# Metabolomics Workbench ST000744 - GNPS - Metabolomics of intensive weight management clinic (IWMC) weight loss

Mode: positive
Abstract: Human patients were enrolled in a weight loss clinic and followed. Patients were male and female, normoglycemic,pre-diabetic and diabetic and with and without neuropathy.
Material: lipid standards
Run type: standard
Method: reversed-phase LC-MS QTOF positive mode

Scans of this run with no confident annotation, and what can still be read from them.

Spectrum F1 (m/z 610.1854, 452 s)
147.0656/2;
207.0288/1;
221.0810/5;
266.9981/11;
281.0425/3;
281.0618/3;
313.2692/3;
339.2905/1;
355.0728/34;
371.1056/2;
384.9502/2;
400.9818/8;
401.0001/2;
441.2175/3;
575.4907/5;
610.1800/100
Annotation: Reads as siloxane background ion. A better scan would help confirm this.

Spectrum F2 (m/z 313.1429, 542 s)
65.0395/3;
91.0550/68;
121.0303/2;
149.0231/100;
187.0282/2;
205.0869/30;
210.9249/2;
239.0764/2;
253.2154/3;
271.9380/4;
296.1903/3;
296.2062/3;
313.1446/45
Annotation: Likely Benzyl butyl phthalate, CCCCOC(=O)c1ccccc1C(=O)OCc1ccccc1 or a close isomer (C19H20O4, [M+H]+). Likely class: Benzene and substituted derivatives.
Structure candidates for C19H20O4 [M+H]+, most likely first: Benzyl butyl phthalate, CCCCOC(=O)c1ccccc1C(=O)OCc1ccccc1: 45%; other: 55%
Peaks: 313.1446 precursor; 205.0869 C12H13O3+; 149.0231 C8H5O3+; 91.0550 C7H7+

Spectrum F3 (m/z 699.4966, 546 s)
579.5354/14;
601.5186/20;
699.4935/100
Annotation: Ion C37H73NaO8P+, likely [M+Na]+ of C37H73O8P; structure open. Likely class: Glycerophospholipids.
Peaks: 699.4935 precursor; 601.5186 C37H70NaO4+; 579.5354 C35H72NaO4+

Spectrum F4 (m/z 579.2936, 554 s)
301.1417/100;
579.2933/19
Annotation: Tentative composition C32H44NaO8+. This ion alone may not settle the call.

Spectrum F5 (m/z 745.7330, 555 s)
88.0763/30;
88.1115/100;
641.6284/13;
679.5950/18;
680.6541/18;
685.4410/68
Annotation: By mass alone: 88.1115 C5H14N+, 88.0763 C4H10NO+.

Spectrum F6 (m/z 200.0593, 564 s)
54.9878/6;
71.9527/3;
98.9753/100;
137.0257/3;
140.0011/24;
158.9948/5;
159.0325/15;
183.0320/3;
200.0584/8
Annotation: Probably not a sample metabolite as such: calcium adduct ion, CaC7H14NO3+.

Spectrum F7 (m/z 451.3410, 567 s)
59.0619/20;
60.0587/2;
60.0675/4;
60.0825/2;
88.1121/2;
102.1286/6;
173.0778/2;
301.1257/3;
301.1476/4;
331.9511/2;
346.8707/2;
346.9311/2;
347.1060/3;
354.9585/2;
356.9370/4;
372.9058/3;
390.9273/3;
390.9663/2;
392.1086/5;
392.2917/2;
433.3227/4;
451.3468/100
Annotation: By mass alone: 102.1286 C6H16N+, 88.1121 C5H14N+.

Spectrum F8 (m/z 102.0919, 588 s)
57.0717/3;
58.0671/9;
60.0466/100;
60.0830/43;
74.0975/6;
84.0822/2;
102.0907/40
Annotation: Tentative composition C5H12NO+.

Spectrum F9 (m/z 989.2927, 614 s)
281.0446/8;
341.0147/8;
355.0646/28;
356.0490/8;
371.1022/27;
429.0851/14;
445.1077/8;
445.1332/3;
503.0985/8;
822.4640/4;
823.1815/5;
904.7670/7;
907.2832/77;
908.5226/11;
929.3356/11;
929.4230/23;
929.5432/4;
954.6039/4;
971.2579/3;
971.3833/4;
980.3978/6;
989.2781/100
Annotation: Reads as siloxane background ion. A better scan would help confirm this.

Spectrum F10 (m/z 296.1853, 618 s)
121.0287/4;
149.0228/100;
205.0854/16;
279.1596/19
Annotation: Likely Dibutyl phthalate, CCCCOC(=O)c1ccccc1C(=O)OCCCC or a close isomer (C16H22O4, [M+NH4]+). Likely class: Benzene and substituted derivatives.
Structure candidates for C16H22O4 [M+NH4]+, most likely first: Dibutyl phthalate, CCCCOC(=O)c1ccccc1C(=O)OCCCC: 45%; Diisobutyl phthalate, CC(C)COC(=O)c1ccccc1C(=O)OCC(C)C: 3%; other: 52%
Peaks: 279.1596 C16H23O4+; 149.0228 C8H5O3+

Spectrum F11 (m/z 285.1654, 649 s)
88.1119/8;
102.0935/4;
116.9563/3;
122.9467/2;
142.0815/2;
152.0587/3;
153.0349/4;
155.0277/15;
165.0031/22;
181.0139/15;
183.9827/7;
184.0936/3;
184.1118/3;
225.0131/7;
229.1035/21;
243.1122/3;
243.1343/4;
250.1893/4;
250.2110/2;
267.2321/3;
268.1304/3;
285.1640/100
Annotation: Losses from the precursor: C4H8 to 229.1035. By mass alone: 88.1119 C5H14N+.

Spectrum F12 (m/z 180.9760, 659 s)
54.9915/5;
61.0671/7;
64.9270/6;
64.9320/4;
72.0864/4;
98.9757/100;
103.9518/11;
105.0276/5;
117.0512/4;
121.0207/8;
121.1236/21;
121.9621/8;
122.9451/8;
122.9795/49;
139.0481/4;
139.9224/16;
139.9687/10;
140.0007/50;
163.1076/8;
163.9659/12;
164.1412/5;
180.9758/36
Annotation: Reads as inorganic or metal-containing ion.

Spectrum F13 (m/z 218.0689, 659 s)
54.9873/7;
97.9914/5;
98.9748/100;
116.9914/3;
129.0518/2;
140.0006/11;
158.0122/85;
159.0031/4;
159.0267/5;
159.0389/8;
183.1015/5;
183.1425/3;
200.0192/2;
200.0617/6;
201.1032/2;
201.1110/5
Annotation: Probably not a sample metabolite as such: calcium adduct ion, CaC5H17NO4Na+.

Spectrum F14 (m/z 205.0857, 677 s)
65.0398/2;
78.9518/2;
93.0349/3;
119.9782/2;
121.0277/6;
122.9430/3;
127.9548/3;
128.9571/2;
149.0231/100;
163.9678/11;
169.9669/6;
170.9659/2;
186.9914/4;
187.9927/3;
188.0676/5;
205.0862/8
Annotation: Likely Monobutyl phthalate, CCCCOC(=O)c1ccccc1C(=O)O or a close isomer (C12H14O4, [M+H-H2O]+). Likely class: Benzene and substituted derivatives.
Structure candidates for C12H14O4 [M+H-H2O]+, most likely first: Monobutyl phthalate, CCCCOC(=O)c1ccccc1C(=O)O: 40%; other: 60%
Peaks: 205.0862 precursor; 149.0231 C8H5O3+; 121.0277 C7H5O2+

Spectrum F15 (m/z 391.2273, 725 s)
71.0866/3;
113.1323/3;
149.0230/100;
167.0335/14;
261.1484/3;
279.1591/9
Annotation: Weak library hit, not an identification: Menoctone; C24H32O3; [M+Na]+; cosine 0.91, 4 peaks. Tentative formulas, best first: C18H35N2O5S+, score 0.17.

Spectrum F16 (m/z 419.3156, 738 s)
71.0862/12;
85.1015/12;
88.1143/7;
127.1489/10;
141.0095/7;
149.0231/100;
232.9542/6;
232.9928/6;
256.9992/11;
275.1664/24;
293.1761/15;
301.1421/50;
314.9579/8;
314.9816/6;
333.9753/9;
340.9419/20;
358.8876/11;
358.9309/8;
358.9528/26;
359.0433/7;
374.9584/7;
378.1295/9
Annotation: Tentatively Diisononyl phthalate, CC(C)CCCCCCOC(=O)c1ccccc1C(=O)OCCCCCCC(C)C or a related isomer (C26H42O4, [M+H]+). Likely class: Benzene and substituted derivatives.
Structure candidates for C26H42O4 [M+H]+, most likely first: Diisononyl phthalate, CC(C)CCCCCCOC(=O)c1ccccc1C(=O)OCCCCCCC(C)C: 28%; Bis(3,5,5-trimethylhexyl) phthalate, CC(CCOC(=O)c1ccccc1C(=O)OCCC(C)CC(C)(C)C)CC(C)(C)C: 12%; Dinonyl phthalate, CCCCCCCCCOC(=O)c1ccccc1C(=O)OCCCCCCCCC: 5%; bis(4,6-dimethylheptyl) benzene-1,2-dicarboxylate, CC(C)CC(C)CCCOC(=O)c1ccccc1C(=O)OCCCC(C)CC(C)C: 3%; other: 52%
Peaks: 293.1761 C17H25O4+; 149.0231 C8H5O3+; 127.1489 C9H19+; 85.1015 C6H13+; 71.0862 C5H11+
